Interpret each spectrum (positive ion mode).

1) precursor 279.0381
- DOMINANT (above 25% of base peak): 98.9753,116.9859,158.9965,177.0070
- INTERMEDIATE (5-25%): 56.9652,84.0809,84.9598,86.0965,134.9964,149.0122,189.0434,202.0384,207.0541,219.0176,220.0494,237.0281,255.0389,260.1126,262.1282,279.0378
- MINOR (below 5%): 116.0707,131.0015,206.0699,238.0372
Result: Mass differences fit C2H2O to 237.0281, C2H4O2 to 219.0176, C6H10O5 to 116.9859, C6H12O6 to 98.9753. By mass alone: 84.0809 C5H10N+. It comes off at 0.3 min.

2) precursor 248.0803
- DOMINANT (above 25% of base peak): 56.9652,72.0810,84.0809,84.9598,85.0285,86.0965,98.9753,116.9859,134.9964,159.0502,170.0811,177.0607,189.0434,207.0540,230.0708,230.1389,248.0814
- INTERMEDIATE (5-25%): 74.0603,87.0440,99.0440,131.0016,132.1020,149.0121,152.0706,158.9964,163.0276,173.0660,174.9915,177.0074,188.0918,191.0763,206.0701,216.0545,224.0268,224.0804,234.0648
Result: Mass differences fit H2O to 230.0708, CH4O to 216.0545, C2H2O to 206.0701. By mass alone: 87.0440 C4H7O2+, 86.0965 C5H12N+, 85.0285 C4H5O2+, 84.0809 C5H10N+, 74.0603 C3H8NO+, 72.0810 C4H10N+. It comes off at 0.3 min.

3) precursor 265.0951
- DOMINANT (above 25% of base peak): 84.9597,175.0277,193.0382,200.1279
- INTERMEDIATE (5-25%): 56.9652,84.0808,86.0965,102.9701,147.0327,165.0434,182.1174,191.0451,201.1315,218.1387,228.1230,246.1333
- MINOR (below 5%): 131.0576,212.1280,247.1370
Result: By mass alone: 86.0965 C5H12N+, 84.0808 C5H10N+. It comes off at 0.4 min.

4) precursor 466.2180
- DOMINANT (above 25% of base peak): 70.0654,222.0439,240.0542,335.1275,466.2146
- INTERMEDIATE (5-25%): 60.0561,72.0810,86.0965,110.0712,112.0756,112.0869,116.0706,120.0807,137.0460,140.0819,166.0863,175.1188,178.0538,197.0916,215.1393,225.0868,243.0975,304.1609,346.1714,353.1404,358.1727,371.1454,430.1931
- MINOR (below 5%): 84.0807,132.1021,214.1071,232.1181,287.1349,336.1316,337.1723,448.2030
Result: By mass alone: 132.1021 C6H14NO2+, 120.0807 C8H10N+, 116.0706 C5H10NO2+, 86.0965 C5H12N+, 84.0807 C5H10N+, 72.0810 C4H10N+, 70.0654 C4H8N+. It comes off at 0.4 min.

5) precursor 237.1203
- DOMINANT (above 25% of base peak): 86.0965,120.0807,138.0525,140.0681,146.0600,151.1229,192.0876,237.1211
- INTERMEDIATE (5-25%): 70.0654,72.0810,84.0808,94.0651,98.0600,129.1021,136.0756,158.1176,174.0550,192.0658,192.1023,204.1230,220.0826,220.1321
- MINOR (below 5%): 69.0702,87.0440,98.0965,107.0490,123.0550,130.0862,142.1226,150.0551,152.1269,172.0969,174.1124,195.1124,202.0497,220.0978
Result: Best ion formula, uncertain: C10H18N2NaO3+. The call may need more than this one scan. Estimated probability 0.74. It comes off at 0.5 min.
Peaks: 69.0702 = C5H9+ (loss of C5H9N2NaO3); 70.0654 = C4H8N+ (loss of C6H10NNaO3); 72.0810 = C4H10N+ (loss of C6H8NNaO3); 84.0808 = C5H10N+ (loss of C5H8NNaO3); 86.0965 = C5H12N+ (loss of C5H6NNaO3); 87.0440 = C4H7O2+ (loss of C6H11N2NaO); 94.0651 = C6H8N+ (loss of C4H10NNaO3); 98.0600 = C5H8NO+ (loss of C5H10NNaO2); 98.0965 = C6H12N+ (loss of C4H6NNaO3); 107.0490 = C7H7O+ (loss of C3H11N2NaO2); 120.0807 = C8H10N+ (loss of C2H8NNaO3); 123.0550 = C6H7N2O+ (loss of C4H11NaO2); 129.1021 = C6H13N2O+ (loss of C4H5NaO2); 130.0862 = C6H12NO2+ (loss of C4H6NNaO); 136.0756 = C8H10NO+ (loss of C2H8NNaO2); 138.0525 = C5H9NNaO2+ (loss of C5H9NO); 140.0681 = C5H11NNaO2+ (loss of C5H7NO); 142.1226 = C8H16NO+ (loss of C2H2NNaO2); 146.0600 = C9H8NO+ (loss of CH10NNaO2); 150.0551 = C8H8NO2+ (loss of C2H10NNaO); 151.1229 = C9H15N2+ (loss of CH3NaO3); 158.1176 = C8H16NO2+ (loss of C2H2NNaO); 172.0969 = C8H14NO3+ (loss of C2H4NNa); 174.1124 = C8H16NO3+ (loss of C2H2NNa); 195.1124 = C10H15N2O2+ (loss of H3NaO); 237.1211 = C10H18N2NaO3+ precursor
Structure candidates for C10H18N2O3 [M+Na]+, most likely first: 0.06 H-Pro-Val-OH, CC(C)C(NC(=O)C1CCCN1)C(=O)O; 0.06 Valylproline, CC(C)C(N)C(=O)N1CCCC1C(=O)O; 0.88 not listed

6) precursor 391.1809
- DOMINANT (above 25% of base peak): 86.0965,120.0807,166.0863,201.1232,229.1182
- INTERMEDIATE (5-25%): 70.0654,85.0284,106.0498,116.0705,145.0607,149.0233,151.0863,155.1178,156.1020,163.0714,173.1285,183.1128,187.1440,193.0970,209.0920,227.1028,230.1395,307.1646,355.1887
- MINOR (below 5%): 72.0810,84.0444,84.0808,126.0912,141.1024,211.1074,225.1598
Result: Best ion formula, uncertain: C15H27N4O8+. This scan alone may not settle the call. Estimated probability 0.58. It comes off at 0.5 min.
Peaks: 70.0654 = C4H8N+; 72.0810 = C4H10N+; 84.0444 = C4H6NO+; 84.0808 = C5H10N+; 85.0284 = C4H5O2+; 86.0965 = C5H12N+; 106.0498 = C3H8NO3+; 116.0705 = C5H10NO2+; 120.0807 = C8H10N+; 126.0912 = C7H12NO+; 141.1024 = C7H13N2O+; 145.0607 = C5H9N2O3+; 149.0233 = C8H5O3+; 151.0863 = C8H11N2O+; 155.1178 = C8H15N2O+; 156.1020 = C8H14NO2+; 163.0714 = C5H11N2O4+; 166.0863 = C9H12NO2+; 173.1285 = C8H17N2O2+; 183.1128 = C9H15N2O2+; 187.1440 = C9H19N2O2+; 193.0970 = C10H13N2O2+ (loss of C5H14N2O6); 201.1232 = C9H17N2O3+ (loss of C6H10N2O5); 209.0920 = C10H13N2O3+ (loss of C5H14N2O5); 211.1074 = C10H15N2O3+ (loss of C5H12N2O5); 225.1598 = C12H21N2O2+ (loss of C3H6N2O6); 227.1028 = C10H15N2O4+ (loss of C5H12N2O4); 229.1182 = C10H17N2O4+ (loss of C5H10N2O4); 230.1395 = C11H20NO4+ (loss of C4H7N3O4)

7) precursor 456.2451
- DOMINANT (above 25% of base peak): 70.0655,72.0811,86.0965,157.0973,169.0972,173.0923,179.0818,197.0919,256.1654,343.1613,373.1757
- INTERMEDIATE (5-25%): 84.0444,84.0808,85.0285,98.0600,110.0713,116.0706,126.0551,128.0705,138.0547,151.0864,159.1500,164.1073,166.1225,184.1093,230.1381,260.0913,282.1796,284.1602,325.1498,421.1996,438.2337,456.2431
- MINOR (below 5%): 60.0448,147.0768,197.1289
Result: Best ion formula, uncertain: C20H34N5O7+. Estimated probability 0.70. It comes off at 1.1 min.
Peaks: 60.0448 = C2H6NO+; 70.0655 = C4H8N+; 72.0811 = C4H10N+; 84.0444 = C4H6NO+; 84.0808 = C5H10N+; 85.0285 = C4H5O2+; 86.0965 = C5H12N+; 98.0600 = C5H8NO+; 110.0713 = C5H8N3+; 116.0706 = C5H10NO2+; 126.0551 = C6H8NO2+; 128.0705 = C6H10NO2+; 138.0547 = C7H8NO2+; 147.0768 = C5H11N2O3+; 151.0864 = C8H11N2O+; 157.0973 = C7H13N2O2+; 159.1500 = C8H19N2O+; 164.1073 = C10H14NO+; 166.1225 = C10H16NO+; 169.0972 = C8H13N2O2+; 173.0923 = C7H13N2O3+; 179.0818 = C9H11N2O2+; 197.0919 = C9H13N2O3+; 197.1289 = C10H17N2O2+; 230.1381 = C11H20NO4+; 256.1654 = C12H22N3O3+; 282.1796 = C14H24N3O3+ (loss of C6H10N2O4); 284.1602 = C13H22N3O4+ (loss of C7H12N2O3); 325.1498 = C14H21N4O5+ (loss of C6H13NO2); 343.1613 = C14H23N4O6+ (loss of C6H11NO); 438.2337 = C20H32N5O6+ (loss of H2O); 456.2431 = C20H34N5O7+ precursor

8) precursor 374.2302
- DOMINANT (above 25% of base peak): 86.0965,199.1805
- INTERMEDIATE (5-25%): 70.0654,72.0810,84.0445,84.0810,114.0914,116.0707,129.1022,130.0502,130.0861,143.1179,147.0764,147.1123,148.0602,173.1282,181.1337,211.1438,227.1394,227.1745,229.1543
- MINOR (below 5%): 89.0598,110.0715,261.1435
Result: C17H32N3O6+; most likely C17H31N3O6 as [M+H]+. No structure assigned. Estimated probability 0.94. It comes off at 1.1 min.
Peaks: 70.0654 = C4H8N+; 72.0810 = C4H10N+; 84.0445 = C4H6NO+; 84.0810 = C5H10N+; 86.0965 = C5H12N+; 89.0598 = C4H9O2+; 110.0715 = C5H8N3+; 114.0914 = C6H12NO+; 116.0707 = C5H10NO2+; 129.1022 = C6H13N2O+; 130.0502 = C5H8NO3+; 130.0861 = C6H12NO2+; 143.1179 = C7H15N2O+; 147.0764 = C5H11N2O3+; 147.1123 = C6H15N2O2+; 148.0602 = C5H10NO4+; 173.1282 = C8H17N2O2+; 181.1337 = C10H17N2O+ (loss of C7H15NO5); 199.1805 = C11H23N2O+ (loss of C6H9NO5); 211.1438 = C11H19N2O2+ (loss of C6H13NO4); 227.1394 = C11H19N2O3+ (loss of C6H13NO3); 227.1745 = C12H23N2O2+ (loss of C5H9NO4); 229.1543 = C11H21N2O3+ (loss of C6H11NO3); 261.1435 = C11H21N2O5+ (loss of C6H11NO)
Structure candidates for C17H31N3O6 [M+H]+, most likely first: 0.11 Leu-Leu-Glu, CC(C)CC(N)C(=O)NC(CC(C)C)C(=O)NC(CCC(=O)O)C(=O)O; 0.06 Ile-Leu-Glu, CCC(C)C(N)C(=O)NC(CC(C)C)C(=O)NC(CCC(=O)O)C(=O)O; 0.04 Ile-Ile-Glu, CCC(C)C(N)C(=O)NC(C(=O)NC(CCC(=O)O)C(=O)O)C(C)CC; 0.79 not listed

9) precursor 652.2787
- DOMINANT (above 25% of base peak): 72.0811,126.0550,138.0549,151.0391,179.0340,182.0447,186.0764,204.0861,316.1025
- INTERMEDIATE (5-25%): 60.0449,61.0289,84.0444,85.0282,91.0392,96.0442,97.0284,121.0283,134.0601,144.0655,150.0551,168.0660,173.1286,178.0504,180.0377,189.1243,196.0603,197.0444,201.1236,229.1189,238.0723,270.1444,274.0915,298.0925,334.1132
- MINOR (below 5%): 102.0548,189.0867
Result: By mass alone: 168.0660 C8H10NO3+, 144.0655 C6H10NO3+, 91.0392 C3H7O3+, 85.0282 C4H5O2+, 84.0444 C4H6NO+, 72.0811 C4H10N+, 61.0289 C2H5O2+, 60.0449 C2H6NO+. It comes off at 1.2 min.

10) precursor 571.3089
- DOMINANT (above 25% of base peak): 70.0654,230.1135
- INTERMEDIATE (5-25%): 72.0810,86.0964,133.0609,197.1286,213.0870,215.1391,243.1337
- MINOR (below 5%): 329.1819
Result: By mass alone: 86.0964 C5H12N+, 72.0810 C4H10N+, 70.0654 C4H8N+. It comes off at 1.6 min.

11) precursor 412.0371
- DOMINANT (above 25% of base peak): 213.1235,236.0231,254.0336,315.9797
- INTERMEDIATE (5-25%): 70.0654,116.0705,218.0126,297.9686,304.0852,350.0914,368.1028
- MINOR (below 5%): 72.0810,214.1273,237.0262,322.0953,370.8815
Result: By mass alone: 116.0705 C5H10NO2+, 70.0654 C4H8N+. It comes off at 1.6 min.

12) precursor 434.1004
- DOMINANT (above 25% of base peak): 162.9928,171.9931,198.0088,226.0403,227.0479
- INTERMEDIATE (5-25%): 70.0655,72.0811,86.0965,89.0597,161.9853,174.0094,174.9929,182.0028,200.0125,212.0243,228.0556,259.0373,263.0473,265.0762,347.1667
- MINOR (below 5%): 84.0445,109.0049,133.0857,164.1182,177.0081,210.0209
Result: By mass alone: 89.0597 C4H9O2+, 86.0965 C5H12N+, 72.0811 C4H10N+, 70.0655 C4H8N+. Candidate ion formulas, none certain: C19H20N3O7S+ (97% of fragment height). It comes off at 1.8 min.

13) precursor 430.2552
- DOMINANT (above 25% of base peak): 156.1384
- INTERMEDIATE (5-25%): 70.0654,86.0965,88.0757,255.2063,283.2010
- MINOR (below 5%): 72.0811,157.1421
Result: By mass alone: 88.0757 C4H10NO+, 86.0965 C5H12N+, 70.0654 C4H8N+. Candidate ion formulas, none certain: C20H36N3O7+ (93% of fragment height). It comes off at 1.8 min.

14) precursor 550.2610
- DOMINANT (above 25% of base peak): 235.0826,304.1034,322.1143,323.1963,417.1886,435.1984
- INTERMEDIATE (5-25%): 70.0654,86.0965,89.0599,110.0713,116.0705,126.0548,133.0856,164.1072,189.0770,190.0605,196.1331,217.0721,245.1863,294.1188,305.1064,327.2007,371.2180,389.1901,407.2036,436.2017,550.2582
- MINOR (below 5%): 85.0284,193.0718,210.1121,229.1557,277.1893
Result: C24H36N7O8+; most likely C24H35N7O8 as [M+H]+. No structure assigned. Class: Polypeptides. Estimated probability 0.83. It comes off at 2.0 min.
Peaks: 70.0654 = C4H8N+; 85.0284 = C4H5O2+; 86.0965 = C5H12N+; 89.0599 = C4H9O2+; 110.0713 = C5H8N3+; 116.0705 = C5H10NO2+; 126.0548 = C6H8NO2+; 164.1072 = C10H14NO+; 189.0770 = C9H9N4O+; 190.0605 = C9H8N3O2+; 196.1331 = C11H18NO2+; 210.1121 = C11H16NO3+; 217.0721 = C10H9N4O2+; 229.1557 = C11H21N2O3+; 245.1863 = C12H25N2O3+; 322.1143 = C13H16N5O5+; 407.2036 = C18H27N6O5+ (loss of C6H9NO3); 435.1984 = C19H27N6O6+ (loss of C5H9NO2); 550.2582 = C24H36N7O8+ precursor

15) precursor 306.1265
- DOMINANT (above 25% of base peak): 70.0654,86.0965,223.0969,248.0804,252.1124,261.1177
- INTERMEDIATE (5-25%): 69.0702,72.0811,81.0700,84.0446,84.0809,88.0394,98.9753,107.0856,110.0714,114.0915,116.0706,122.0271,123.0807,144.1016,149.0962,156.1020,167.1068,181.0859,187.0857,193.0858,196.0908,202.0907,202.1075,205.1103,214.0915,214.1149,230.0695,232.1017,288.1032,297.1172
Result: By mass alone: 123.0807 C8H11O+, 116.0706 C5H10NO2+, 114.0915 C6H12NO+, 107.0856 C8H11+, 88.0394 C3H6NO2+, 86.0965 C5H12N+, 84.0809 C5H10N+, 84.0446 C4H6NO+, 81.0700 C6H9+, 72.0811 C4H10N+, 70.0654 C4H8N+, 69.0702 C5H9+. It comes off at 2.1 min.

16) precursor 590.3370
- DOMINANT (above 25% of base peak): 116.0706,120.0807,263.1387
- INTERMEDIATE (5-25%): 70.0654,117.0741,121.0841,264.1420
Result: By mass alone: 120.0807 C8H10N+, 116.0706 C5H10NO2+, 70.0654 C4H8N+. It comes off at 2.2 min.

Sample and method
Source: Homo sapiens
Instrument: Q Exactive
Study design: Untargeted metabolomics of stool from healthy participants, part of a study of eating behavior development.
Clinical group: healthy
Method: C18 RP-UHPLC, Q Exactive, positive mode
Material: stool
Extract: ethanol-water (9:1)
Study: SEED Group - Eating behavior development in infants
Keywords: Metabolomics
